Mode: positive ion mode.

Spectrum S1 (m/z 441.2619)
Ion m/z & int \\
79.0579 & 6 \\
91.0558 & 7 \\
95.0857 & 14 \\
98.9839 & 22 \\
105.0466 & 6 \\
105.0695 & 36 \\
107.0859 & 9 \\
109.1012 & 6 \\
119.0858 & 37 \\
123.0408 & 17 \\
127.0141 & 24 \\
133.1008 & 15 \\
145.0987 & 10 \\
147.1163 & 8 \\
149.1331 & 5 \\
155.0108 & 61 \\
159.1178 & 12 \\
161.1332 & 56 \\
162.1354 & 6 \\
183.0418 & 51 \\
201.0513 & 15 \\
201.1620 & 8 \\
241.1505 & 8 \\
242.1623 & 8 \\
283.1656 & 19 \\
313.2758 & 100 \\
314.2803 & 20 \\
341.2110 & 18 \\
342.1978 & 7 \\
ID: Tentative composition C20H42O8P+. Observed at 478 s.
Peak assignments: 95.0857 = C7H11+ | 98.9839 = H4O4P+ | 105.0695 = C8H9+ | 107.0859 = C8H11+ | 109.1012 = C8H13+ | 119.0858 = C9H11+ | 133.1008 = C10H13+ | 147.1163 = C11H15+ | 149.1331 = C11H17+ | 155.0108 = C3H8O5P+ | 161.1332 = C12H17+ | 183.0418 = C5H12O5P+ | 201.0513 = C5H14O6P+ | 283.1656 = C12H28O5P+

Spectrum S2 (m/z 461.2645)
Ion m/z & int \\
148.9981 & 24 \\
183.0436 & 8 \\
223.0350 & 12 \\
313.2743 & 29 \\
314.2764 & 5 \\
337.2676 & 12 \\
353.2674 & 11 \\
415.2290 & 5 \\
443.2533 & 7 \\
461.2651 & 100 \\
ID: Tentatively CCCCCCCCCCCCCCCC(=O)OCC(O)COP(=O)(O)OCC or a related isomer (C21H43O7P, [M+Na]+). Observed at 473 s.
Peak assignments: 148.9981 = C2H7NaO4P+ | 223.0350 = C5H13NaO6P+ | 313.2743 = C19H37O3+ | 443.2533 = C21H41NaO6P+ loss of H2O | 461.2651 = C21H43NaO7P+ (precursor)
Chance of each structure for C21H43O7P [M+Na]+: CCCCCCCCCCCCCCCC(=O)OCC(O)COP(=O)(O)OCC (0.69) | none of these (0.31)

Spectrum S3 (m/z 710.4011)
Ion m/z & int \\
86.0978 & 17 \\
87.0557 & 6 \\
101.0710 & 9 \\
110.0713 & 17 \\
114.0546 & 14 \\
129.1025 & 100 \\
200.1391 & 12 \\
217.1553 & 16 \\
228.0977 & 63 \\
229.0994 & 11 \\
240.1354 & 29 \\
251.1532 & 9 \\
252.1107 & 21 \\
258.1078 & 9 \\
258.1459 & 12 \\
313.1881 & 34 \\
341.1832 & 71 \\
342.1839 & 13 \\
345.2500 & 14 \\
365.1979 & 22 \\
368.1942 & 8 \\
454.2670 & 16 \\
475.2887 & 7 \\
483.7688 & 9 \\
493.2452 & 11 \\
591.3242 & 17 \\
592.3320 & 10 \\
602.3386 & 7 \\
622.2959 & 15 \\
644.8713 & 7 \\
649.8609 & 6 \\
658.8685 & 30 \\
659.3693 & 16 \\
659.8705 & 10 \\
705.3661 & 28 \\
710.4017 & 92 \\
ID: Fragments with one fitting formula: 129.1025 C6H13N2O+, 114.0546 C5H8NO2+, 110.0713 C5H8N3+, 101.0710 C4H9N2O+, 87.0557 C3H7N2O+. Possible markers: 110.0713 (histidine immonium). No formula scored well. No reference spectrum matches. Observed at 287 s.

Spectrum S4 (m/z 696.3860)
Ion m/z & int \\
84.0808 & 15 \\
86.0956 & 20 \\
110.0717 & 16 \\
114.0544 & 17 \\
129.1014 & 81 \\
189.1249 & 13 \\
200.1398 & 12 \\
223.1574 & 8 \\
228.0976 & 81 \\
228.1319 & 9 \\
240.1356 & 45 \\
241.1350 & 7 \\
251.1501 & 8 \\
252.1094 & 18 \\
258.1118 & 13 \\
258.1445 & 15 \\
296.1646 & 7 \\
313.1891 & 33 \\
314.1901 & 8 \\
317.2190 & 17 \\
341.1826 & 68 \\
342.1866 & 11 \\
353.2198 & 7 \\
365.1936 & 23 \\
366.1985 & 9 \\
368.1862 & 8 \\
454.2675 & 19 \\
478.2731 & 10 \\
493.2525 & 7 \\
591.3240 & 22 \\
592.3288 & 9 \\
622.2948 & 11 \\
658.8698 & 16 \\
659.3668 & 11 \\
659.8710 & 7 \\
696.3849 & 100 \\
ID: Fragments with one fitting formula: 114.0544 C5H8NO2+, 86.0956 C5H12N+, 84.0808 C5H10N+. Possible markers: 86.0956 (leucine or isoleucine immonium), 84.0808 (lysine or pipecolate immonium). No formula scored well. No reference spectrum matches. Observed at 272 s.

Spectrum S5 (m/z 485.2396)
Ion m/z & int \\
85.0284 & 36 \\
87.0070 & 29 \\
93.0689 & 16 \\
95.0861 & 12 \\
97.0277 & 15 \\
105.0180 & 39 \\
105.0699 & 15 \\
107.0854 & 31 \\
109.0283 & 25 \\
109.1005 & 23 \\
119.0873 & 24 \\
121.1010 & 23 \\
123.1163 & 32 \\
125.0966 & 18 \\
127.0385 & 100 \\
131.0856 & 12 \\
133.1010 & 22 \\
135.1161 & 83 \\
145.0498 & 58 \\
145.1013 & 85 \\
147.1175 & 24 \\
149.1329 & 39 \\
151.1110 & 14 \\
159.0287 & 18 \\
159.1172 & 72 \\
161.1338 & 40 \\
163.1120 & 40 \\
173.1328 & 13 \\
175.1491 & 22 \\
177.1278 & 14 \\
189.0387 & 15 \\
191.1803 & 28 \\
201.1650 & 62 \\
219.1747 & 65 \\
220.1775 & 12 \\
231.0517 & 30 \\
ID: Tentative composition C24H37O10+. Observed at 261 s.
Peak assignments: 85.0284 = C4H5O2+ | 87.0070 = C3H3O3+ | 93.0689 = C7H9+ | 95.0861 = C7H11+ | 97.0277 = C5H5O2+ | 105.0180 = C3H5O4+ | 105.0699 = C8H9+ | 107.0854 = C8H11+ | 109.0283 = C6H5O2+ | 109.1005 = C8H13+ | 121.1010 = C9H13+ | 123.1163 = C9H15+ | 125.0966 = C8H13O+ | 127.0385 = C6H7O3+ | 131.0856 = C10H11+ | 133.1010 = C10H13+ | 135.1161 = C10H15+ | 145.0498 = C6H9O4+ | 145.1013 = C11H13+ | 147.1175 = C11H15+ | 149.1329 = C11H17+ | 151.1110 = C10H15O+ | 159.0287 = C6H7O5+ | 159.1172 = C12H15+ | 163.1120 = C11H15O+ | 173.1328 = C13H17+ | 177.1278 = C12H17O+ | 189.0387 = C7H9O6+ | 191.1803 = C14H23+ | 219.1747 = C15H23O+

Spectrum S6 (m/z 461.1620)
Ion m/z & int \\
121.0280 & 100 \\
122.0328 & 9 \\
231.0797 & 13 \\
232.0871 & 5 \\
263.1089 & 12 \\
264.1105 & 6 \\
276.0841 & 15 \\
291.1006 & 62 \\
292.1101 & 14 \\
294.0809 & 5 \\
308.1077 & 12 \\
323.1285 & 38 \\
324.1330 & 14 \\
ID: Likely formula C27H24O7 ([M+H]+, ion C27H25O7+). Observed at 335 s.
Peak assignments: 121.0280 = C7H5O2+ | 231.0797 = C17H11O+ | 291.1006 = C19H15O3+ | 292.1101 = C19H16O3+• | 323.1285 = C20H19O4+

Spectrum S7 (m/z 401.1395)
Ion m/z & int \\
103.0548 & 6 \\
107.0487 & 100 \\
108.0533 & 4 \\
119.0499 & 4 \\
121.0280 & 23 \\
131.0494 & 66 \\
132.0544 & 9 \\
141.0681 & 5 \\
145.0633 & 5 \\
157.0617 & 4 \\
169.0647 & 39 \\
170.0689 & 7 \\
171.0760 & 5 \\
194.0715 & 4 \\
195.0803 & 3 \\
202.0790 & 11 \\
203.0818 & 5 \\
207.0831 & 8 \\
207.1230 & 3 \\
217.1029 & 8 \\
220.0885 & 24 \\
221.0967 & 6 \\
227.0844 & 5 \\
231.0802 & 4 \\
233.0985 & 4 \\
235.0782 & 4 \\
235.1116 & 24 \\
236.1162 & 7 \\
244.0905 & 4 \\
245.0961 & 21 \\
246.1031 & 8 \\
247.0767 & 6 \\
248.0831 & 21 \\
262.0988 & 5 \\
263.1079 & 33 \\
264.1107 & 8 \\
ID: Tentative composition C25H21O5+. Observed at 384 s.
Peak assignments: 103.0548 = C8H7+ | 107.0487 = C7H7O+ | 119.0499 = C8H7O+ | 121.0280 = C7H5O2+ | 131.0494 = C9H7O+ | 169.0647 = C12H9O+ | 220.0885 = C16H12O+• | 221.0967 = C16H13O+ | 227.0844 = C18H11+ | 235.1116 = C17H15O+ | 245.0961 = C18H13O+ | 248.0831 = C17H12O2+• | 263.1079 = C18H15O2+

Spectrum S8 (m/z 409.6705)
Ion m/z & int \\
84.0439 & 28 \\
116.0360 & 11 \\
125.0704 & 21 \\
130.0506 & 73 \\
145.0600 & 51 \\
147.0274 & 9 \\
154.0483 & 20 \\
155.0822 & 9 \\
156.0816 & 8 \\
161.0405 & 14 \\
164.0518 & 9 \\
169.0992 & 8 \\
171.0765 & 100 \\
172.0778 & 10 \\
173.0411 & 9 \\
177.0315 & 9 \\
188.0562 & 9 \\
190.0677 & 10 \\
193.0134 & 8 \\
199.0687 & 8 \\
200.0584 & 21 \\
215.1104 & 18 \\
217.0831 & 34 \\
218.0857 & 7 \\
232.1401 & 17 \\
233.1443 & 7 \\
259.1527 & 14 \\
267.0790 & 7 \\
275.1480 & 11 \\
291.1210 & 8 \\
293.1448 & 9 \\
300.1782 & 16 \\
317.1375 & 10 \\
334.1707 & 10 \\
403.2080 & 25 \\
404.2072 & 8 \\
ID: Fragments with one fitting formula: 171.0765 C7H11N2O3+, 145.0600 C5H9N2O3+, 130.0506 C5H8NO3+, 84.0439 C4H6NO+. Possible markers: 84.0439 (glutamate or glutamine fragment). No formula scored well. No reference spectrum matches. Observed at 282 s.

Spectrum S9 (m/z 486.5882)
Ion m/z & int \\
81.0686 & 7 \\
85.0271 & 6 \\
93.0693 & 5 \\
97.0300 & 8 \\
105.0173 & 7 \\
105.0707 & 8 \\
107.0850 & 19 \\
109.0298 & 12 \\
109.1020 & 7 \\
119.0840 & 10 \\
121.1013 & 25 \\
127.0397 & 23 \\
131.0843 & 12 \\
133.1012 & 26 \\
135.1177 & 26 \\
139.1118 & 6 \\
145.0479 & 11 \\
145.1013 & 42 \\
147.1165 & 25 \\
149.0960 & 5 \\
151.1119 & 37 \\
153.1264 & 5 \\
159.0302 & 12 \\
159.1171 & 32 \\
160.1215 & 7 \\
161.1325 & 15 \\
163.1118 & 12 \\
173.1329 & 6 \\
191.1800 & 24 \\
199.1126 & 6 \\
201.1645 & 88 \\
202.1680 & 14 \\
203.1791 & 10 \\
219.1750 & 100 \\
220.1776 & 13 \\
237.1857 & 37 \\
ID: Fragments with one fitting formula: 173.1329 C13H17+, 163.1118 C11H15O+, 161.1325 C12H17+, 159.1171 C12H15+, 151.1119 C10H15O+, 149.0960 C10H13O+, 147.1165 C11H15+, 145.1013 C11H13+, 139.1118 C9H15O+, 133.1012 C10H13+, 127.0397 C6H7O3+, 121.1013 C9H13+, 107.0850 C8H11+, 93.0693 C7H9+. No formula scored well. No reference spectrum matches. Observed at 289 s.

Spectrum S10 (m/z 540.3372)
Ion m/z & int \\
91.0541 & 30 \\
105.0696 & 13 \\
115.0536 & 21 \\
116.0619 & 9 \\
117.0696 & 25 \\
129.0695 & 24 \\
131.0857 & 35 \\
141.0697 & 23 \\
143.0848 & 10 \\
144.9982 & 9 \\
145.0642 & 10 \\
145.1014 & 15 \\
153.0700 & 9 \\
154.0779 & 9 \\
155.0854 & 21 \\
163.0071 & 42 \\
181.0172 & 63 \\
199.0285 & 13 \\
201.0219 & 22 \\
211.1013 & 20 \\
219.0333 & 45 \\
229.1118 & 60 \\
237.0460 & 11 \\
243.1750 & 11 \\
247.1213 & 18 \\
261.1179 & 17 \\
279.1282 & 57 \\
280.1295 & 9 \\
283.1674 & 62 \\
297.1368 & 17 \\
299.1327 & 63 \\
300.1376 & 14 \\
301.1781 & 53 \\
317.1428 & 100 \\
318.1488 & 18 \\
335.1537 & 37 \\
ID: Fragments with one fitting formula: 155.0854 C12H11+, 145.1014 C11H13+, 143.0848 C11H11+, 141.0697 C11H9+, 131.0857 C10H11+, 129.0695 C10H9+, 117.0696 C9H9+, 115.0536 C9H7+, 105.0696 C8H9+, 91.0541 C7H7+. Possible markers: 91.0541 (benzyl or tropylium). No formula scored well. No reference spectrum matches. Observed at 422 s.

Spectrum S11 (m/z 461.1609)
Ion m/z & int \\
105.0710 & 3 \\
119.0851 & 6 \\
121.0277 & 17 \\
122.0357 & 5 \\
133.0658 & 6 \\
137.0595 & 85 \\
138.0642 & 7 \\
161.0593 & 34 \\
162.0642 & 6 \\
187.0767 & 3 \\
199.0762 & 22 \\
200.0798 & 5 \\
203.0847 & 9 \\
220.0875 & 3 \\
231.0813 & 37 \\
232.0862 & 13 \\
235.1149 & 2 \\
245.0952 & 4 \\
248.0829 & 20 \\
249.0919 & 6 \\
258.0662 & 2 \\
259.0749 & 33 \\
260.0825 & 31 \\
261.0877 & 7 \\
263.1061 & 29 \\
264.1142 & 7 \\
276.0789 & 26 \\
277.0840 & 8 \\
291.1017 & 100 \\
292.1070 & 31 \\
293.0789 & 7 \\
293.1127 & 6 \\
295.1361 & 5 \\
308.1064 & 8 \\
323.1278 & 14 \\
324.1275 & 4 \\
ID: Likely formula C27H24O7 ([M+H]+, ion C27H25O7+). Observed at 383 s.
Peak assignments: 119.0851 = C9H11+ | 121.0277 = C7H5O2+ | 137.0595 = C8H9O2+ | 161.0593 = C10H9O2+ | 199.0762 = C13H11O2+ | 203.0847 = C16H11+ | 231.0813 = C17H11O+ | 248.0829 = C17H12O2+• | 249.0919 = C17H13O2+ | 259.0749 = C18H11O2+ | 260.0825 = C18H12O2+• | 263.1061 = C18H15O2+ | 276.0789 = C18H12O3+• | 291.1017 = C19H15O3+ | 323.1278 = C20H19O4+

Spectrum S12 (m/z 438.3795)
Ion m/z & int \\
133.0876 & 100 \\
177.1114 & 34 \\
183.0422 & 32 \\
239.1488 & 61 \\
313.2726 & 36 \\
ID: Tentative composition C23H52NO6+. Observed at 492 s.
Peak assignments: 239.1488 = C10H23O6+

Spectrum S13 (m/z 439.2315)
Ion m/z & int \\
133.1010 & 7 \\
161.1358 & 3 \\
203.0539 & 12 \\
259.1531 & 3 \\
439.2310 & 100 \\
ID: Tentative composition C21H36NaO8+. This scan alone may not settle the call. Observed at 274 s.

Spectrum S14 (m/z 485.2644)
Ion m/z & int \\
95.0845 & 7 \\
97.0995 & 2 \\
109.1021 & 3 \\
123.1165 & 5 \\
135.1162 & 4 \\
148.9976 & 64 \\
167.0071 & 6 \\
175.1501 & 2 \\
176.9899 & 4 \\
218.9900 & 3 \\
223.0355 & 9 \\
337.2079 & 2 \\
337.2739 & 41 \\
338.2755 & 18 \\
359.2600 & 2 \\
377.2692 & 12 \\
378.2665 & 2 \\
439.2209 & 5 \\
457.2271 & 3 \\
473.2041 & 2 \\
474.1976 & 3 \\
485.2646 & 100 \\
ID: Tentatively CCCCCC=CCC=CCCCCCCCC(=O)OCC(O)COP(=O)(O)OCC or a related isomer (C23H43O7P, [M+Na]+). Observed at 451 s.
Peak assignments: 95.0845 = C7H11+ | 109.1021 = C8H13+ | 123.1165 = C9H15+ | 135.1162 = C10H15+ | 148.9976 = C2H7NaO4P+ | 167.0071 = C2H9NaO5P+ | 337.2739 = C21H37O3+ | 377.2692 = C23H37O4+ | 439.2209 = C21H37NaO6P+ loss of C2H6O | 485.2646 = C23H43NaO7P+ (precursor)
Chance of each structure for C23H43O7P [M+Na]+: CCCCCC=CCC=CCCCCCCCC(=O)OCC(O)COP(=O)(O)OCC (0.35) | CCCCCC=CCC=CCCCCCCCC(=O)OCC(O)COP(=O)(OC)OC (in silico) (0.07) | none of these (0.58)

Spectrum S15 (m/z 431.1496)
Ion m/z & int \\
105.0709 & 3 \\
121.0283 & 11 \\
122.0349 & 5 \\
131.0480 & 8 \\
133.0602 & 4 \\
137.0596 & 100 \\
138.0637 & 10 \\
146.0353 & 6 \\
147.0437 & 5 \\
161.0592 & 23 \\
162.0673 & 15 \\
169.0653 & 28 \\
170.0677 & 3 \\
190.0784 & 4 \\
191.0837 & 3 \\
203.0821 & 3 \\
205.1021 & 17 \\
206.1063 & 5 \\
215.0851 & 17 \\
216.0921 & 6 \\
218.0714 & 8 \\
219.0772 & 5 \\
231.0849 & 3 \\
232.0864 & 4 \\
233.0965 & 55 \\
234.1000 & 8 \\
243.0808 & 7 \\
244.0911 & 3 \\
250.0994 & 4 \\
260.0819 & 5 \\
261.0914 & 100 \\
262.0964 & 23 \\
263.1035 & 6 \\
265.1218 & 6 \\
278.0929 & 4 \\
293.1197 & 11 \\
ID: Likely formula C26H22O6 ([M+H]+, ion C26H23O6+). Observed at 388 s.
Peak assignments: 121.0283 = C7H5O2+ | 137.0596 = C8H9O2+ | 147.0437 = C9H7O2+ | 161.0592 = C10H9O2+ | 162.0673 = C10H10O2+• | 169.0653 = C12H9O+ | 205.1021 = C16H13+ | 215.0851 = C17H11+ | 233.0965 = C17H13O+ | 243.0808 = C18H11O+ | 261.0914 = C18H13O2+ | 265.1218 = C18H17O2+
Chance of each structure for C26H22O6 [M+H]+: C=C1c2cc(C=CCOC(=O)c3ccc(O)cc3)ccc2OC1c1ccc(O)c(OC)c1 (in silico) (0.13) | none of these (0.87)

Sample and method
Source given for the study: food metagenome
Acquired on: maXis
Setting: solid material, frozen
Food category: food_source_plant
Material: Carrots_raw
Method: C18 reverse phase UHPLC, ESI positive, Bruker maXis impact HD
Extract: ethanol-water (19:1)
Title: GFOP - Food - Beverage - Data set 1
Tags: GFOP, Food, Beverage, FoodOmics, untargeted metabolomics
